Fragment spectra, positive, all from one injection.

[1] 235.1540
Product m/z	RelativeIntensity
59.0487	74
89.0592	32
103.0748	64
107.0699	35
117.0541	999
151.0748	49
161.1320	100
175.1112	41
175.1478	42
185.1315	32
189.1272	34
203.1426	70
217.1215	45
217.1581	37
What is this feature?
[M+H]+ of C11H22O5; a weak lead is methyl 2-[2-(2-butoxyethoxy)ethoxy]acetate, CCCCOCCOCCOCC(=O)OC or something close to it. tR 6.3 min.
Assigned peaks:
- 151.0748 C9H11O2+
- 117.0541 C5H9O3+
- 103.0748 C5H11O2+
- 59.0487 C3H7O+
Possible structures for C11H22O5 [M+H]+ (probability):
- methyl 2-[2-(2-butoxyethoxy)ethoxy]acetate, CCCCOCCOCCOCC(=O)OC: 0.38
- not listed: 0.62

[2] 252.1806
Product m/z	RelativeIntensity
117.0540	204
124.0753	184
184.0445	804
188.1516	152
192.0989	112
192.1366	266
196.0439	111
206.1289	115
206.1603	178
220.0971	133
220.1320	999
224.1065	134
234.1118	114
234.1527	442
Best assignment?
Best ion formula, uncertain: C11H26NO5+. This ion alone may not settle the call. tR 6.3 min.

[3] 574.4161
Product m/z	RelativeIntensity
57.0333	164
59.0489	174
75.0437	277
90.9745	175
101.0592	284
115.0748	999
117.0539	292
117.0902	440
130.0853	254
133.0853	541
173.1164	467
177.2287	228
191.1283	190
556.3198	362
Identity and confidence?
Best ion formula, uncertain: C27H60NO11+. A better scan would help confirm this. tR 6.3 min.
Assigned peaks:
- 173.1164 C9H17O3+
- 133.0853 C6H13O3+
- 117.0902 C6H13O2+
- 117.0539 C5H9O3+
- 115.0748 C6H11O2+
- 101.0592 C5H9O2+
- 75.0437 C3H7O2+
- 59.0489 C3H7O+
- 57.0333 C3H5O+

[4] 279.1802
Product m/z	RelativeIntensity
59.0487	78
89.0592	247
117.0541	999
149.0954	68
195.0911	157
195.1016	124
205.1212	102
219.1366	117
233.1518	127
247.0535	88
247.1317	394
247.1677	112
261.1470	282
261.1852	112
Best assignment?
Ion formula C13H27O6+; adduct and structure open. A better scan would help confirm this. tR 6.4 min.

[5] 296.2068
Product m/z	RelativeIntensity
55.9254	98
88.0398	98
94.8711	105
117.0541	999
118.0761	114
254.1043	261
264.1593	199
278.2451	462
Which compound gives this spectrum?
Ion formula C13H30NO6+; adduct and structure open. A better scan would help confirm this. tR 6.4 min.

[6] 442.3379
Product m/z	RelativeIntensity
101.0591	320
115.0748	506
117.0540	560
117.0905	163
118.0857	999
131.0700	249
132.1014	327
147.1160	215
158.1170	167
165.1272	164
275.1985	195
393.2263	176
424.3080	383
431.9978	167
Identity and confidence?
Ion formula C21H48NO8+; adduct and structure open. Class: Organooxygen compounds. A better scan would help confirm this. tR 6.4 min.
Assigned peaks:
- 165.1272 C11H17O+
- 158.1170 C8H16NO2+
- 147.1160 C11H15+
- 131.0700 C6H11O3+
- 117.0905 C6H13O2+
- 117.0540 C5H9O3+
- 115.0748 C6H11O2+
- 101.0591 C5H9O2+

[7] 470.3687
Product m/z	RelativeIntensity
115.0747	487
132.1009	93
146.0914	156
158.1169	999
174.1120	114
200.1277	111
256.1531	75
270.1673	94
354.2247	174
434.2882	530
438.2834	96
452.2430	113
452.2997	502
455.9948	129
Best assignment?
Ion formula C23H52NO8+; adduct and structure open. A better scan would help confirm this. tR 6.5 min.
Assigned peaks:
- 256.1531 C13H22NO4+
- 200.1277 C10H18NO3+
- 174.1120 C8H16NO3+
- 158.1169 C8H16NO2+
- 115.0747 C6H11O2+

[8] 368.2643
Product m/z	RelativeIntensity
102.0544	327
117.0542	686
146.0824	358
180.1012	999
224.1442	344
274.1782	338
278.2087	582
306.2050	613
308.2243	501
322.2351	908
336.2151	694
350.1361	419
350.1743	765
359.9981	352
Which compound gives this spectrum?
Ion formula C17H38NO7+; adduct and structure open. A better scan would help confirm this. tR 6.5 min.

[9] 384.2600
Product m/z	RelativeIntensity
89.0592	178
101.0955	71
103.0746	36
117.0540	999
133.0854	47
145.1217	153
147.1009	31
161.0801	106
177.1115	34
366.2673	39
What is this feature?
Likely CCCCOCCOCCOCCOCCOCCOCC(=O)OC (C17H34O8, [M+NH4]+). tR 6.6 min.
Assigned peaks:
- 161.0801 C7H13O4+
- 145.1217 C8H17O2+
- 133.0854 C6H13O3+
- 117.0540 C5H9O3+
- 101.0955 C6H13O+
- 89.0592 C4H9O2+
Possible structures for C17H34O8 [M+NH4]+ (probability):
- CCCCOCCOCCOCCOCCOCCOCC(=O)OC: 0.74
- not listed: 0.26

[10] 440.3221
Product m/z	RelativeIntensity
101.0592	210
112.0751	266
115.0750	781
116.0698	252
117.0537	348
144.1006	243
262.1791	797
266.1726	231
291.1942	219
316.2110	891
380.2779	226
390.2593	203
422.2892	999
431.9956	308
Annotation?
Ion formula C21H46NO8+; adduct and structure open. A better scan would help confirm this. tR 6.7 min.

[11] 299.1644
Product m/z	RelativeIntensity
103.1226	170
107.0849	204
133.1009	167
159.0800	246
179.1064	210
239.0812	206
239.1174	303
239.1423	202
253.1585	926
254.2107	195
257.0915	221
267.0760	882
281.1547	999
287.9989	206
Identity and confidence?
Precursor loses CH2O2 to 253.1585, C2H4O2 to 239.1423. Small ions: 133.1009 C10H13+, 107.0849 C8H11+, 103.1226 C5H15N2+. tR 6.7 min.

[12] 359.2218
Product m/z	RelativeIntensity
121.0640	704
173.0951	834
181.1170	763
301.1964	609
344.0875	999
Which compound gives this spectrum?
Best ion formula, uncertain: C22H31O4+. tR 6.8 min.

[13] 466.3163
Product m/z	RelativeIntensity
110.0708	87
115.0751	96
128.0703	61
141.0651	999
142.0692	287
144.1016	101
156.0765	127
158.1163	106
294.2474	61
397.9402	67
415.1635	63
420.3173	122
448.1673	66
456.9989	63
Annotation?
Best ion formula, uncertain: C26H44NO6+. A better scan would help confirm this. tR 6.8 min.

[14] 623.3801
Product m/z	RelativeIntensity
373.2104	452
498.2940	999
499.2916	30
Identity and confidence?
Best ion formula, uncertain: C35H51N4O6+. tR 6.9 min.
Assigned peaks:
- 498.2940 C28H40N3O5+
- 373.2104 C21H29N2O4+

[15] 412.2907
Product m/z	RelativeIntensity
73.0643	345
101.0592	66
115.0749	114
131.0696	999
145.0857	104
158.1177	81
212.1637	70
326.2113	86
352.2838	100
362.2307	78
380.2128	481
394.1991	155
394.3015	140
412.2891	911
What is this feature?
Ion C19H42NO8+, likely [M+NH4]+ of C19H38O8; structure open. A better scan would help confirm this. tR 7.1 min.
Assigned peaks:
- 412.2891 precursor
- 212.1637 C12H22NO2+
- 158.1177 C8H16NO2+
- 145.0857 C7H13O3+
- 131.0696 C6H11O3+
- 115.0749 C6H11O2+
- 101.0592 C5H9O2+
- 73.0643 C4H9O+

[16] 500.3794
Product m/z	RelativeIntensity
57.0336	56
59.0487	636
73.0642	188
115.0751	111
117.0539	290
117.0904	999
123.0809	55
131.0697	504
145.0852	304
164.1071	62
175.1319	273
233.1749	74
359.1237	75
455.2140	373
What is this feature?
Likely PPG (8), CC(O)COC(C)COC(C)COC(C)COC(C)COC(C)COC(C)COC(C)CO (C24H50O9, [M+NH4]+). Class: Organooxygen compounds. tR 7.1 min.
Assigned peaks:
- 175.1319 C9H19O3+
- 164.1071 C10H14NO+
- 145.0852 C7H13O3+
- 131.0697 C6H11O3+
- 123.0809 C8H11O+
- 117.0904 C6H13O2+
- 117.0539 C5H9O3+
- 115.0751 C6H11O2+
- 73.0642 C4H9O+
- 59.0487 C3H7O+
- 57.0336 C3H5O+
Possible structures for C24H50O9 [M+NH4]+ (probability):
- PPG (8), CC(O)COC(C)COC(C)COC(C)COC(C)COC(C)COC(C)COC(C)CO: 0.74
- CC(O)COCC(C)OC(C)(C)OC(C)COCC(C)OC(C)(C)OC(C)COCC(C)O: 0.05
- not listed: 0.21

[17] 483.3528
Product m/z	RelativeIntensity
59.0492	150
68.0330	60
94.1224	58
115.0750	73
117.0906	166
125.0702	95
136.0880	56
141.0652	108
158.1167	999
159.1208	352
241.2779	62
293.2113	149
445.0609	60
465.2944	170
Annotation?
Ion formula C24H51O9+; adduct and structure open. A better scan would help confirm this. tR 7.1 min.

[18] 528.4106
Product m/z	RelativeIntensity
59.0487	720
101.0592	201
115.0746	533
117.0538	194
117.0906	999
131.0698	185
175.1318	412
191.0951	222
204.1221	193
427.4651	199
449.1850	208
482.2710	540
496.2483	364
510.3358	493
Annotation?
Ion C26H58NO9+, likely [M+NH4]+ of C26H54O9; structure open. Class: Organooxygen compounds. A better scan would help confirm this. tR 7.1 min.
Assigned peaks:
- 204.1221 C9H18NO4+
- 175.1318 C9H19O3+
- 131.0698 C6H11O3+
- 117.0906 C6H13O2+
- 117.0538 C5H9O3+
- 115.0746 C6H11O2+
- 101.0592 C5H9O2+
- 59.0487 C3H7O+
Possible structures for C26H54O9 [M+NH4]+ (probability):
- CCOC(C)COC(C)COC(C)COC(C)COC(C)COC(C)COC(C)COC(C)CO: 0.29
- CCOCC(C)OCC(C)OCC(C)OCC(C)OCC(C)OCC(C)OCC(C)OCC(C)O: 0.15
- not listed: 0.56

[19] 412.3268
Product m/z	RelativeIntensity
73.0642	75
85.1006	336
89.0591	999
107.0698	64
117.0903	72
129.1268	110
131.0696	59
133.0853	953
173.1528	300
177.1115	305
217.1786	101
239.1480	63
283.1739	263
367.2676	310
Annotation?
Precursor loses C2H7N to 367.2676. Small ions: 173.1528 C10H21O2+, 133.0853 C6H13O3+, 131.0696 C6H11O3+, 129.1268 C8H17O+, 117.0903 C6H13O2+, 107.0698 C4H11O3+, 89.0591 C4H9O2+, 85.1006 C6H13+, 73.0642 C4H9O+. Commonly read as 133.0853 (polyethylene glycol unit), 89.0591 (polyethylene glycol unit), though other structures fit. tR 7.2 min.

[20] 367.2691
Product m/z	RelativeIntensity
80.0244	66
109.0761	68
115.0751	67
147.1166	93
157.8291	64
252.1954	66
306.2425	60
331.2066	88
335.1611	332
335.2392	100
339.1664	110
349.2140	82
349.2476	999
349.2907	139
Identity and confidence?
Best ion formula, uncertain: C18H39O7+. A better scan would help confirm this. tR 7.2 min.

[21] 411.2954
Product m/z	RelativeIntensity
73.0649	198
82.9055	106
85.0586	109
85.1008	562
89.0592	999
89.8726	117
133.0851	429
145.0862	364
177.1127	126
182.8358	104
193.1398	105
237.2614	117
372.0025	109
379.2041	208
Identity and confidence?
Ion C20H43O8+, likely [M+H]+ of C20H42O8; structure open. Class: Organooxygen compounds. tR 7.3 min.
Assigned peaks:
- 145.0862 C7H13O3+
- 133.0851 C6H13O3+
- 89.0592 C4H9O2+
- 85.1008 C6H13+
- 73.0649 C4H9O+

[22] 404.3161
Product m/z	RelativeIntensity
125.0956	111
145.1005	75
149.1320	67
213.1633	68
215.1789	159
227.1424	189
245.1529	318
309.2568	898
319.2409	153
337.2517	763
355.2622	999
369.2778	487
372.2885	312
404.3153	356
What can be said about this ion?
[M+H]+ of C25H41NO3; a weak lead is COC(=O)CCC(C)C1CCC2C3CCC4CC(N)CCC4(C)C3CC(=O)C12C or something close to it. Class: Steroids and steroid derivatives. tR 7.3 min.
Assigned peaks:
- 404.3153 precursor
- 372.2885 C24H38NO2+
- 369.2778 C25H37O2+
- 355.2622 C24H35O2+
- 337.2517 C24H33O+
- 319.2409 C24H31+
- 309.2568 C23H33+
- 245.1529 C16H21O2+
- 215.1789 C16H23+
- 213.1633 C16H21+
- 149.1320 C11H17+
- 145.1005 C11H13+
- 125.0956 C8H13O+
Possible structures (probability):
- COC(=O)CCC(C)C1CCC2C3CCC4CC(N)CCC4(C)C3CC(=O)C12C as [M+H]+: 0.33
- COC(=O)CCC(C)C1CCC2C3CCC4CCCCC4(C)C3=CC(=O)C12C as [M+NH4]+: 0.09
- not listed: 0.58

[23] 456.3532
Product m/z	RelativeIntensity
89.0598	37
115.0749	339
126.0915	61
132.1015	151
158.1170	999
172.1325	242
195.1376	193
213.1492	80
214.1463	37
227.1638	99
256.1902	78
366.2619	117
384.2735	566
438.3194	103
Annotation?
Small ions: 172.1325 C9H18NO2+, 158.1170 C8H16NO2+, 132.1015 C6H14NO2+, 115.0749 C6H11O2+. tR 7.3 min.

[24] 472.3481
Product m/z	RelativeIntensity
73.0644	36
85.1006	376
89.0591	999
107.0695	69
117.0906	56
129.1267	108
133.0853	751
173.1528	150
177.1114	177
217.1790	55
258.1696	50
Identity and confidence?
Tentatively CCCCCCOCCOCCOCCOCCOCCOCCOCCOCCO (C22H46O9, [M+NH4]+). Class: Organooxygen compounds. tR 7.3 min.
Assigned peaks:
- 258.1696 C13H24NO4+
- 217.1790 C12H25O3+
- 177.1114 C8H17O4+
- 173.1528 C10H21O2+
- 133.0853 C6H13O3+
- 129.1267 C8H17O+
- 117.0906 C6H13O2+
- 107.0695 C4H11O3+
- 89.0591 C4H9O2+
- 85.1006 C6H13+
Possible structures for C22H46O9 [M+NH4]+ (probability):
- CCCCCCOCCOCCOCCOCCOCCOCCOCCOCCO: 0.59
- CCC(C)CCOCCOCCOCCOCCOCCOCCOCCOCCO: 0.08
- not listed: 0.33

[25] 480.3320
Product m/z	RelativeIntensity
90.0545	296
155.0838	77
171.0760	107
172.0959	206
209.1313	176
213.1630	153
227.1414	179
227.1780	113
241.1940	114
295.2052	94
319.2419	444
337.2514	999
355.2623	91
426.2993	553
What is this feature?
Likely Ala-CA, CC(NC(=O)CCC(C)C1CCC2C3C(O)CC4CC(O)CCC4(C)C3CC(O)C12C)C(=O)O or a close isomer (C27H45NO6, [M+H]+). Class: Steroids and steroid derivatives. tR 7.4 min.
Assigned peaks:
- 426.2993 C27H40NO3+
- 355.2623 C24H35O2+
- 337.2514 C24H33O+
- 241.1940 C18H25+
- 227.1780 C17H23+
- 227.1414 C16H19O+
- 213.1630 C16H21+
- 209.1313 C16H17+
- 172.0959 C8H14NO3+
- 90.0545 C3H8NO2+
Possible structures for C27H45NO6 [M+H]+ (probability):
- Ala-CA, CC(NC(=O)CCC(C)C1CCC2C3C(O)CC4CC(O)CCC4(C)C3CC(O)C12C)C(=O)O: 0.16
- CC(CCC(=O)NCCC(=O)O)C1CCC2C3C(O)CC4CC(O)CCC4(C)C3CC(O)C12C: 0.03
- not listed: 0.81

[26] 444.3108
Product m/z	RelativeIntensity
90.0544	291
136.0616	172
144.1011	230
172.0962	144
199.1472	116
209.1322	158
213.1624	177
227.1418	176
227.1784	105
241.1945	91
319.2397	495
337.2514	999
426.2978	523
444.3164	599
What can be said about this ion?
Precursor loses H2O to 426.2978. Small ions: 172.0962 C8H14NO3+, 144.1011 C7H14NO2+, 136.0616 C5H6N5+, 90.0544 C3H8NO2+. Commonly read as 136.0616 (protonated adenine), though other structures fit. tR 7.4 min.

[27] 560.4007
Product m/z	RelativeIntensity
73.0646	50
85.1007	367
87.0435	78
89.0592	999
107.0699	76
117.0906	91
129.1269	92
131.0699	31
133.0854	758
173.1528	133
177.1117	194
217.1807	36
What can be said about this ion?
Tentatively CCCCCCOCCOCCOCCOCCOCCOCCOCCOCCOCCOCCO (C26H54O11, [M+NH4]+). Class: Organooxygen compounds. tR 7.5 min.
Assigned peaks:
- 177.1117 C8H17O4+
- 173.1528 C10H21O2+
- 133.0854 C6H13O3+
- 129.1269 C8H17O+
- 117.0906 C6H13O2+
- 107.0699 C4H11O3+
- 89.0592 C4H9O2+
- 87.0435 C4H7O2+
- 85.1007 C6H13+
- 73.0646 C4H9O+
Possible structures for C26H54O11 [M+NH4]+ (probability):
- CCCCCCOCCOCCOCCOCCOCCOCCOCCOCCOCCOCCO: 0.52
- CCC(C)CCOCCOCCOCCOCCOCCOCCOCCOCCOCCOCCO (in silico): 0.03
- not listed: 0.45

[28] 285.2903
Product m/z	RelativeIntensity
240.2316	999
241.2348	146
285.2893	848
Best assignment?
Ion C17H37N2O+, likely [M+H]+ of C17H36N2O; structure open. tR 7.5 min.
Assigned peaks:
- 285.2893 precursor
- 240.2316 C15H30NO+
Possible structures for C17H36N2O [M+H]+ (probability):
- N-[3-(Dimethylamino)propyl]dodecanamide, CCCCCCCCCCCC(=O)NCCCN(C)C: 0.40
- N-[2-(dimethylamino)ethyl]tridecanamide, CCCCCCCCCCCCC(=O)NCCN(C)C: 0.06
- N-[3-(ethylamino)propyl]dodecanamide, CCCCCCCCCCCC(=O)NCCCNCC: 0.04
- not listed: 0.50

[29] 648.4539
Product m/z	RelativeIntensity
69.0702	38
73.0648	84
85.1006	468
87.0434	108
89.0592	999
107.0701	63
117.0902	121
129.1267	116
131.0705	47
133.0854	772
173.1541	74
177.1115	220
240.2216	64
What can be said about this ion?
Tentatively CCCCCCOCCOCCOCCOCCOCCOCCOCCOCCOCCOCCOCCOCCO (C30H62O13, [M+NH4]+). Class: Organooxygen compounds. tR 7.6 min.
Assigned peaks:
- 177.1115 C8H17O4+
- 133.0854 C6H13O3+
- 131.0705 C6H11O3+
- 129.1267 C8H17O+
- 117.0902 C6H13O2+
- 107.0701 C4H11O3+
- 89.0592 C4H9O2+
- 87.0434 C4H7O2+
- 85.1006 C6H13+
- 73.0648 C4H9O+
Possible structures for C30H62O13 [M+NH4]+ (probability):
- CCCCCCOCCOCCOCCOCCOCCOCCOCCOCCOCCOCCOCCOCCO: 0.53
- CCC(C)CCOCCOCCOCCOCCOCCOCCOCCOCCOCCOCCOCCOCCO (in silico): 0.03
- not listed: 0.44

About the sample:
Source given for the study: environmental samples
Acquired on: LTQ Orbitrap Elite
Material: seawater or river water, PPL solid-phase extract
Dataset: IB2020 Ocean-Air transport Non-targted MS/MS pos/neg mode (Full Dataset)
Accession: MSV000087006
